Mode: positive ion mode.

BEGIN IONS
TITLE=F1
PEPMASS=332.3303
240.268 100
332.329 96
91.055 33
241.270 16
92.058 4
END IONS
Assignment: Tentatively dodecyl-[(4-ethylphenyl)methyl]-dimethylazanium, CCCCCCCCCCCC[N+](C)(C)Cc1ccc(CC)cc1 or a related isomer (C23H42N, [M]+). A better scan would help confirm this. (p = 0.54). RT 8.4 min.
Fragment ions: 332.329 = C23H42N+ (precursor); 240.268 = C16H34N+ loss of C7H8; 91.055 = C7H7+
Possible structures for C23H42N [M]+ (probability): dodecyl-[(4-ethylphenyl)methyl]-dimethylazanium, CCCCCCCCCCCC[N+](C)(C)Cc1ccc(CC)cc1 0.54; not listed 0.46

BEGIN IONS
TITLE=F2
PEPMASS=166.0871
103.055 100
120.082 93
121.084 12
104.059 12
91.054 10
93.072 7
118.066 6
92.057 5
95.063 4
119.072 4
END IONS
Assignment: Tentatively Phenylalanine, NC(Cc1ccccc1)C(=O)O (C9H11NO2, [M+H]+). (p = 0.67). RT 0.8 min.
Fragment ions: 120.082 = C8H10N+ loss of CH2O2; 118.066 = C8H8N+ loss of CH4O2; 103.055 = C8H7+ loss of CH5NO2; 93.072 = C7H9+ loss of C2H3NO2; 91.054 = C7H7+ loss of C2H5NO2
Possible structures for C9H11NO2 [M+H]+ (probability): Phenylalanine, NC(Cc1ccccc1)C(=O)O 0.67; not listed 0.33

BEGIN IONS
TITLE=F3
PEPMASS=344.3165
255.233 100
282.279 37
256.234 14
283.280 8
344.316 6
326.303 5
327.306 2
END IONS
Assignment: Ion formula probably C20H42NO3+. (p = 0.74). RT 7.5 min.
Fragment ions: 344.316 = C20H42NO3+ (precursor); 326.303 = C20H40NO2+ loss of H2O; 282.279 = C18H36NO+ loss of C2H6O2; 255.233 = C16H31O2+ loss of C4H11NO

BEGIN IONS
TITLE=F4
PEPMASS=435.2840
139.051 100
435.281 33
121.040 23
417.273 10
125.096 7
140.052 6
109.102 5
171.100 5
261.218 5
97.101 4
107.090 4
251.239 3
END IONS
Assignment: Ion C24H39N2O5+, likely [M+H]+ of C24H38N2O5; structure open. (p = 0.83). RT 6.4 min.
Fragment ions: 435.281 = C24H39N2O5+ (precursor); 417.273 = C24H37N2O4+ loss of H2O; 171.100 = C9H15O3+; 139.051 = C6H7N2O2+; 125.096 = C8H13O+; 121.040 = C6H5N2O+; 109.102 = C8H13+; 97.101 = C7H13+
Possible structures for C24H38N2O5 [M+H]+ (probability): O=C(O)CCCCCCCCCCCCCCCCC(=O)Nc1ncccc1C(=O)O (in silico) 0.11; not listed 0.89

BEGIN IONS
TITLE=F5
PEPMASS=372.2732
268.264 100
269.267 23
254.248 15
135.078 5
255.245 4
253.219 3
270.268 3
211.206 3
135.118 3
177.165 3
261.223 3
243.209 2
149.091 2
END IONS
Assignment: A weak lead: FA 18:1;O2 amide of glycine, C20H37NO5, [M+H]+. A better scan would help confirm this. (p = 0.63). RT 6.9 min.
Fragment ions: 268.264 = C17H34NO+ loss of C3H4O4; 254.248 = C16H32NO+ loss of C4H6O4

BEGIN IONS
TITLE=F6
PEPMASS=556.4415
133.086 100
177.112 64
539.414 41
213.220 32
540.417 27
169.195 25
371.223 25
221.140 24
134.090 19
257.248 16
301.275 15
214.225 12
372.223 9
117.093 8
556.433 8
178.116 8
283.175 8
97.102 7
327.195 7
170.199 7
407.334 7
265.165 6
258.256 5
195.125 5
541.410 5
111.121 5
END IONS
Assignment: Tentatively Octaethylene glycol monododecyl ether, CCCCCCCCCCCCOCCOCCOCCOCCOCCOCCOCCOCCO or a related isomer (C28H58O9, [M+NH4]+). Likely class: Organooxygen compounds. (p = 0.60). RT 8.6 min.
Fragment ions: 539.414 = C28H59O9+ loss of NH3; 407.334 = C22H47O6+ loss of C6H15NO3; 301.275 = C18H37O3+; 283.175 = C12H27O7+; 265.165 = C12H25O6+; 257.248 = C16H33O2+; 221.140 = C10H21O5+; 213.220 = C14H29O+; 177.112 = C8H17O4+; 169.195 = C12H25+; 133.086 = C6H13O3+; 97.102 = C7H13+
Possible structures for C28H58O9 [M+NH4]+ (probability): Octaethylene glycol monododecyl ether, CCCCCCCCCCCCOCCOCCOCCOCCOCCOCCOCCOCCO 0.60; not listed 0.40

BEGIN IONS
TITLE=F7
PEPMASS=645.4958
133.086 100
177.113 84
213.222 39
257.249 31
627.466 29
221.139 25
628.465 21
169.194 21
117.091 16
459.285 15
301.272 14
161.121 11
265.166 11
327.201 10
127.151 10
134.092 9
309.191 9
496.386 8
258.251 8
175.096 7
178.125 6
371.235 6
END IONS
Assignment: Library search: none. Candidate ion formulas, none certain: C37H65N4O5+ (score 0.49, explains 93%); C34H69N4O5S+ (score 0.09, explains 93%). Mass differences fit NH3 to 628.465. Fragments with one fitting formula: 169.194 C12H25+. RT 8.6 min.

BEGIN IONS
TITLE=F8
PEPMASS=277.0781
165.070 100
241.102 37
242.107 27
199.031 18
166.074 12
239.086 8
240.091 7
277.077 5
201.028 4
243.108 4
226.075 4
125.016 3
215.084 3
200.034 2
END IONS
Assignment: Likely (2-Chlorophenyl)diphenylmethanol, OC(c1ccccc1)(c1ccccc1)c1ccccc1Cl (C19H15ClO, [M+H-H2O]+). Likely class: Triphenyl compounds. (p = 0.76). RT 5.8 min.
Fragment ions: 277.077 = C19H14Cl+ (precursor); 241.102 = C19H13+ loss of HCl; 199.031 = C13H8Cl+ loss of C6H6; 165.070 = C13H9+ loss of C6H5Cl
Possible structures for C19H15ClO [M+H-H2O]+ (probability): (2-Chlorophenyl)diphenylmethanol, OC(c1ccccc1)(c1ccccc1)c1ccccc1Cl 0.76; not listed 0.24

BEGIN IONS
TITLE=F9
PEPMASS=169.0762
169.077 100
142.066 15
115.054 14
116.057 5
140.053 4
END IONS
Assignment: Tentatively Norharman, c1ccc2c(c1)[nH]c1cnccc12 (C11H8N2, [M+H]+). (p = 0.52). RT 3.4 min.
Fragment ions: 169.077 = C11H9N2+ (precursor); 142.066 = C10H8N+ loss of HCN; 115.054 = C9H7+ loss of C2H2N2
Possible structures for C11H8N2 [M+H]+ (probability): Norharman, c1ccc2c(c1)[nH]c1cnccc12 0.52; 5-Carboline, c1ccc2c(c1)[nH]c1ccncc12 0.04; not listed 0.44

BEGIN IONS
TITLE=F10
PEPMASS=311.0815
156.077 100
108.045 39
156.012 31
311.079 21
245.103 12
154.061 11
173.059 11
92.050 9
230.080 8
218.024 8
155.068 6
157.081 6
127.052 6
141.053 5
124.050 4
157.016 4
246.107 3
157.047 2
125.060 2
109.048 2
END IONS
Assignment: Likely Sulfadimethoxine, COc1cc(NS(=O)(=O)c2ccc(N)cc2)nc(OC)n1 (C12H14N4O4S, [M+H]+). Likely class: Benzene and substituted derivatives. (p = 0.79). RT 4.7 min.
Fragment ions: 311.079 = C12H15N4O4S+ (precursor); 245.103 = C12H13N4O2+ loss of H2O2S; 218.024 = C6H8N3O4S+ (*S(=O)(=O)Nc1cc(OC)nc(OC)n1); 156.077 = C6H10N3O2+ (*Nc1cc(OC)nc(OC)n1); 156.012 = C6H6NO2S+ (*S(=O)(=O)c1ccc(N)cc1); 154.061 = C6H8N3O2+ (*Nc1cc(OC)nc(OC)n1); 127.052 = C5H7N2O2+ loss of C7H8N2O2S; 108.045 = C6H6NO+; 92.050 = C6H6N+ (*c1ccc(N)cc1)
Possible structures for C12H14N4O4S [M+H]+ (probability): Sulfadimethoxine, COc1cc(NS(=O)(=O)c2ccc(N)cc2)nc(OC)n1 0.79; sulphamoprine, COc1cc(OC)nc(NS(=O)(=O)c2ccc(N)cc2)n1 0.09; Sulfadoxine, COc1ncnc(NS(=O)(=O)c2ccc(N)cc2)c1OC 0.05; not listed 0.07

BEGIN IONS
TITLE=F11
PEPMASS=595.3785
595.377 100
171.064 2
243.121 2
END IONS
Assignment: The ion is C33H55O9+. A better scan would help confirm this. (p = 0.90). RT 8.4 min.
Fragment ions: 595.377 = C33H55O9+ (precursor); 243.121 = C12H19O5+; 171.064 = C8H11O4+
Possible structures for C33H54O9 [M+H]+ (probability): CC(C)CCC(O)C(C)C1C(OC2OC(CO)C(O)C(O)C2O)CC2C3CC=C4CC(O)CCC4(C)C3CC(=O)C21C 0.30; not listed 0.70

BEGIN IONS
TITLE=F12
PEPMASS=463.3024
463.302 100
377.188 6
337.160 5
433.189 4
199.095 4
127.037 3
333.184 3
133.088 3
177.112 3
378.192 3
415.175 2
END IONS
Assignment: Ion formula probably C25H44NaO6+. Another ion of the same compound would help confirm this. RT 8.4 min.

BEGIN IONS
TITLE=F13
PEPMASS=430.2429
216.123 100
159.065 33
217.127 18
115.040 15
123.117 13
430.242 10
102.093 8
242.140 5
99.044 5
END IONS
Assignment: Likely COC(=O)CCC(=O)OCCN1C(C)(C)CC(OC(=O)CCC(=O)OC)CC1(C)C (C21H35NO8, [M+H]+). Likely class: Carboxylic acids and derivatives. (p = 0.78). RT 4.0 min.
Fragment ions: 430.242 = C21H36NO8+ (precursor); 242.140 = C12H20NO4+ loss of C9H16O4; 216.123 = C10H18NO4+; 159.065 = C7H11O4+ (*CCOC(=O)CCC(=O)OC); 123.117 = C9H15+; 115.040 = C5H7O3+ (*C(=O)CCC(=O)OC); 99.044 = C5H7O2+
Possible structures for C21H35NO8 [M+H]+ (probability): COC(=O)CCC(=O)OCCN1C(C)(C)CC(OC(=O)CCC(=O)OC)CC1(C)C 0.78; not listed 0.22

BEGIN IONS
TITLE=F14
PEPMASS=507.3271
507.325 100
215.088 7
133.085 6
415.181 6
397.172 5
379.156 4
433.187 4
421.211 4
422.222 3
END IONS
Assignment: The ion is C29H47O7+. A better scan would help confirm this. RT 8.4 min.

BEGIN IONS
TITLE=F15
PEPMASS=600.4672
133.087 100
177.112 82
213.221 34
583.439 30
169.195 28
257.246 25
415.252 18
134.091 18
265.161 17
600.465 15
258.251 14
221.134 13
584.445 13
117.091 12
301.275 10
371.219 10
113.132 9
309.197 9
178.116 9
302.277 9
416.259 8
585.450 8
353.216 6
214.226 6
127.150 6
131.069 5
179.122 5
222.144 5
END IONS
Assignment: Tentatively Polidocanol, CCCCCCCCCCCCOCCOCCOCCOCCOCCOCCOCCOCCOCCO or a related isomer (C30H62O10, [M+NH4]+). Likely class: Organooxygen compounds. (p = 0.58). RT 8.6 min.
Fragment ions: 600.465 = C30H66NO10+ (precursor); 583.439 = C30H63O10+ loss of NH3; 415.252 = C18H39O10+ loss of C12H27N; 301.275 = C18H37O3+; 257.246 = C16H33O2+; 221.134 = C17H17+; 213.221 = C14H29O+; 177.112 = C8H17O4+; 169.195 = C12H25+; 133.087 = C6H13O3+; 131.069 = C6H11O3+; 127.150 = C9H19+; 117.091 = C6H13O2+; 113.132 = C8H17+
Possible structures for C30H62O10 [M+NH4]+ (probability): Polidocanol, CCCCCCCCCCCCOCCOCCOCCOCCOCCOCCOCCOCCOCCO 0.58; not listed 0.42

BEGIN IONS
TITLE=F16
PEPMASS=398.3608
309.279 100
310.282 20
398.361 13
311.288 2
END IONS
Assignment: Tentatively CCCCCCCCC=CCCCCCCCC(=O)OCC[N+](C)(C)CCO or a related isomer (C24H48NO3, [M]+). Likely class: Fatty Acyls. (p = 0.58). RT 8.5 min.
Fragment ions: 398.361 = C24H48NO3+ (precursor); 309.279 = C20H37O2+ loss of C4H11NO
Possible structures for C24H48NO3 [M]+ (probability): CCCCCCCCC=CCCCCCCCC(=O)OCC[N+](C)(C)CCO 0.58; not listed 0.42

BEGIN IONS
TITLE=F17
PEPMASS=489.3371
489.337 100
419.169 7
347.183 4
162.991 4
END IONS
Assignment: Ion formula probably C24H50NaO8+. Another ion of the same compound would help confirm this. RT 7.7 min.

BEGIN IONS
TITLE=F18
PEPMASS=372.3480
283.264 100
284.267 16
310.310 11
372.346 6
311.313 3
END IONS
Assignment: Ion C22H46NO3+, likely [M+H]+ of C22H45NO3; structure open. (p = 0.82). RT 8.2 min.
Fragment ions: 372.346 = C22H46NO3+ (precursor); 310.310 = C20H40NO+ loss of C2H6O2; 283.264 = C18H35O2+ loss of C4H11NO
Possible structures for C22H46NO3 [M]+ (probability): 2-hexadecanoyloxyethyl-(2-hydroxyethyl)-dimethylazanium, CCCCCCCCCCCCCCCC(=O)OCC[N+](C)(C)CCO 0.11; not listed 0.89

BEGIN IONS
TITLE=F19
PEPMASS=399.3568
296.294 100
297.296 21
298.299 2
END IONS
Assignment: [M+H]+ of C23H46N2O3; probably pendecamaine, CCCCCCCCCCCCCCCC(=O)NCCC[N+](C)(C)CC(=O)[O-] or a near isomer. Likely class: Carboxylic acids and derivatives. (p = 0.80). RT 7.7 min.
Fragment ions: 296.294 = C19H38NO+ loss of C4H9NO2
Possible structures for C23H46N2O3 [M+H]+ (probability): pendecamaine, CCCCCCCCCCCCCCCC(=O)NCCC[N+](C)(C)CC(=O)[O-] 0.80; not listed 0.20

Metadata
Study organism: Homo sapiens
Mass spectrometer: maXis
This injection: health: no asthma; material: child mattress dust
Project: Mattress Dust
